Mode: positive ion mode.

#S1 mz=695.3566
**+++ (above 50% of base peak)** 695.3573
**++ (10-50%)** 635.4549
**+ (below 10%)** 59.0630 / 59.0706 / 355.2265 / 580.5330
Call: Tentative composition C35H57N2O8P2+. This ion alone may not settle the call. Retention time: 3.2 min.

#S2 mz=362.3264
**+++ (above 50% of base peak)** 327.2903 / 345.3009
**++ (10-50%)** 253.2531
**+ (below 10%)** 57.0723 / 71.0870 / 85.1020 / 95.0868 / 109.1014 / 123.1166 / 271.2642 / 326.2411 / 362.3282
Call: Likely the lipid MG 17:0 (C20H40O4, [M+NH4]+). Estimated probability 0.83. Retention time: 3.3 min.

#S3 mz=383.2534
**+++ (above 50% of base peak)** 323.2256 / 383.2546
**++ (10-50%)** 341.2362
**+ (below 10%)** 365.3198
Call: Tentative composition C20H40KO4+. This ion alone may not settle the call. Retention time: 3.3 min.

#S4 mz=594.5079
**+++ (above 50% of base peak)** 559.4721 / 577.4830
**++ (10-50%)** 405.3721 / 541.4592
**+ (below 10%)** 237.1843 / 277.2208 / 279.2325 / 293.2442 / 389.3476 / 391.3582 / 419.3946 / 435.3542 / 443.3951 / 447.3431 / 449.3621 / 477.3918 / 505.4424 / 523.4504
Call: Fragment formulas: 577.4830 C36H65O5+, 559.4721 C36H63O4+, 541.4592 C36H61O3+, 523.4504 C36H59O2+, 405.3721 C27H49O2+, 279.2325 C18H31O2+. C36H68NO5+; most likely C36H64O5 as [M+NH4]+. No structure assigned. Estimated probability 0.86. Retention time: 3.3 min.

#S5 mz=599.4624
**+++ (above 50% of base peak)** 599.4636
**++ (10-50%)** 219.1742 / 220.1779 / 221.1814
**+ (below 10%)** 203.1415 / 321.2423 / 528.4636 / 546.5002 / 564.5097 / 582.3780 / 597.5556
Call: Tentative composition C36H64NaO5+. This ion alone may not settle the call. Retention time: 3.3 min.

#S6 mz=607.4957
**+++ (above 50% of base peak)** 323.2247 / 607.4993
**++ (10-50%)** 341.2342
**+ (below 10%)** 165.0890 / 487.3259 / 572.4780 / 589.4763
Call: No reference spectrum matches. Ranked ion formulas (unconfirmed): C37H67O6+ 0.15. Retention time: 3.3 min.

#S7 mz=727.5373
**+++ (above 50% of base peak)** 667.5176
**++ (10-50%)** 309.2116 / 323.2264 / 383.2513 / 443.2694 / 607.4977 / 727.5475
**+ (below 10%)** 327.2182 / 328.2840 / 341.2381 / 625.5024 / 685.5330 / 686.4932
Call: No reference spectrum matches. Ranked ion formulas (unconfirmed): C40H76N2O7P+ 0.22. Precursor loses C2H4O2 to 667.5176. Retention time: 3.3 min.

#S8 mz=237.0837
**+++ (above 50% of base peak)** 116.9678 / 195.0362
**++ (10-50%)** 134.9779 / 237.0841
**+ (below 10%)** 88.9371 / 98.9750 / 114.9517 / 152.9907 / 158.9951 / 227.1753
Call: Probably not a sample metabolite as such: calcium adduct ion, CaC8H21O3S+. Estimated probability 0.93. Retention time: 3.3 min.

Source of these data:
Organism or sample type: Homo sapiens
Study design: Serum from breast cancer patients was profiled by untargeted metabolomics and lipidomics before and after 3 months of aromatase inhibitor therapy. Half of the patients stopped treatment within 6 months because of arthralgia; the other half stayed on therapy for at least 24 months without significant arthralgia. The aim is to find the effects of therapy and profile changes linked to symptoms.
Method: positive mode
Treatment: aromatase inhibitor therapy
Time: 3 months
Material: serum
Clinical group: no significant arthralgia, stayed on therapy
Project: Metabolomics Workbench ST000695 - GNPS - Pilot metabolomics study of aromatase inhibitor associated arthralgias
